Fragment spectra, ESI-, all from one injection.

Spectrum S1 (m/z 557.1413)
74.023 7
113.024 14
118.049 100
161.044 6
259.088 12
Fragments with one fitting formula: 113.024 C5H5O3-, 74.023 C2H4NO2-. tR 5.7 min.

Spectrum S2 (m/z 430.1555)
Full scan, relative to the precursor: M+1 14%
74.026 13 C2H4NO2-
113.024 19 C5H5O3-
118.051 100 C4H8NO3-
Best ion formula, uncertain: C15H28NO13-. Confidence 0.50. tR 5.7 min.

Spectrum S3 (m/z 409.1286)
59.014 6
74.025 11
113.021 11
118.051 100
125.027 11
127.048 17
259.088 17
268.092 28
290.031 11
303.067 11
Fragments with one fitting formula: 118.051 C4H8NO3-, 74.025 C2H4NO2-, 59.014 C2H3O2-. tR 5.8 min.

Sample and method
Sample origin: Homo sapiens
Acquired on: ABI Sciex 6600 TripleTOF
Material: Cultured cells
Genotype: wild type
Strain: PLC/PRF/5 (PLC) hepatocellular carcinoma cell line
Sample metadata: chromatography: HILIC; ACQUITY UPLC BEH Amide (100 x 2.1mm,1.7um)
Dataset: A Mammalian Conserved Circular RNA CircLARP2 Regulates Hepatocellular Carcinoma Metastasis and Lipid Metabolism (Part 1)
